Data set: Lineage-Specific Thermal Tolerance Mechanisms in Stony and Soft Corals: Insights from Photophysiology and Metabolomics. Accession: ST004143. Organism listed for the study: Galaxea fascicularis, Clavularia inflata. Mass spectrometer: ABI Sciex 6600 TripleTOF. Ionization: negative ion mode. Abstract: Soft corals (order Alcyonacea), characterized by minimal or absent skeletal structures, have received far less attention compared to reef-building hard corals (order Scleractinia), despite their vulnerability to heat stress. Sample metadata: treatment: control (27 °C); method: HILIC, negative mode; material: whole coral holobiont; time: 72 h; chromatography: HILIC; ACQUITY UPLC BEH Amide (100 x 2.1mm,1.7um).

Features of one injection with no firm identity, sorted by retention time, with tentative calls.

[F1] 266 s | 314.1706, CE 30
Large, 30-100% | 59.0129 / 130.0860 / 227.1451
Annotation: Tentative composition C14H24N3O5-. Some main peaks are unassigned, so the spectrum may be mixed.

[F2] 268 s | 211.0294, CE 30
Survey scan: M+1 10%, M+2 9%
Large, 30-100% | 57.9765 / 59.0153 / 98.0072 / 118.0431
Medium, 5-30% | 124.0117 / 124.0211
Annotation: C7H7N4O2S-; most likely C7H8N4O2S as [M-H]-. No structure assigned. A better scan would help confirm this. Estimated probability 0.81.
Peak assignments: m/z 124.0211 C6H6NS- | m/z 98.0072 C4H4NS- | m/z 59.0153 C2H3O2- | m/z 57.9765 CNS-

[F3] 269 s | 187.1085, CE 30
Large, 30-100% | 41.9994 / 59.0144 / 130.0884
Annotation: C8H15N2O3-; most likely C8H16N2O3 as [M-H]-. No structure assigned. Estimated probability 0.98. The spectrum may be mixed.
Candidates for C8H16N2O3 [M-H]-, with the chance of each: Gly-Leu, CC(C)CC(NC(=O)CN)C(=O)O, p=0.34 | other, p=0.66
Peak assignments: m/z 130.0884 C6H12NO2- | m/z 59.0144 C2H3O2- | m/z 41.9994 CNO-

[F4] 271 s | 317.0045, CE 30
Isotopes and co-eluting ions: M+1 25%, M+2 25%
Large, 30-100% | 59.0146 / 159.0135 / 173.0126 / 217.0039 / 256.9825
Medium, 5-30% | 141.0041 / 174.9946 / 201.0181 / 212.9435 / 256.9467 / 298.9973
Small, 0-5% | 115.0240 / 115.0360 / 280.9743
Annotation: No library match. No confident formula. Neutral losses: C2H4O2 to 256.9825. Fragments with one fitting formula: 59.0146 C2H3O2-.

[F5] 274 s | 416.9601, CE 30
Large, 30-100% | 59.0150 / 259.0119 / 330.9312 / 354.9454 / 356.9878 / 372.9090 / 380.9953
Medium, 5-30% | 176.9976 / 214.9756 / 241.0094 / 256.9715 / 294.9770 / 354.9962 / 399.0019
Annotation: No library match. Tentative formulas, best first: C14H10ClN2O7S2- 0.08. Fragments with one fitting formula: 59.0150 C2H3O2-. The spectrum may be mixed.

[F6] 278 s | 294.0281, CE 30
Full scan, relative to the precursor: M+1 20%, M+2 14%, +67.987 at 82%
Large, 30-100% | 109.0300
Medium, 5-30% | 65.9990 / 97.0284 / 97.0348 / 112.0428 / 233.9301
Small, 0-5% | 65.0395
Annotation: Tentative composition C9H12NO8S-. This ion alone may not settle the call. Estimated probability 0.64.
Peak assignments: m/z 109.0300 C6H5O2- | m/z 97.0284 C5H5O2- | m/z 65.9990 C3NO- | m/z 65.0395 C5H5-

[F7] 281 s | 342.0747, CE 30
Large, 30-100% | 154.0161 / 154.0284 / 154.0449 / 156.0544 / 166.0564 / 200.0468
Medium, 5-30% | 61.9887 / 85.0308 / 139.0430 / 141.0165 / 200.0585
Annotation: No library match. Tentative formulas, best first: C13H16N3O6S- 0.69. Under C13H16N3O6S-: fragment formulas: 200.0468 C10H6N3O2-, 154.0449 C6H8N3S-, 154.0161 C3H8NO4S-, 139.0430 C4H11O3S-, 85.0308 C4H5O2-.

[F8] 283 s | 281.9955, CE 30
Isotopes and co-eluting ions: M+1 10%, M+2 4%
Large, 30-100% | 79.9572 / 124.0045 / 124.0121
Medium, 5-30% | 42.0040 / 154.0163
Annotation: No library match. Tentative formulas, best first: C6H9N3O6PS- 0.15.
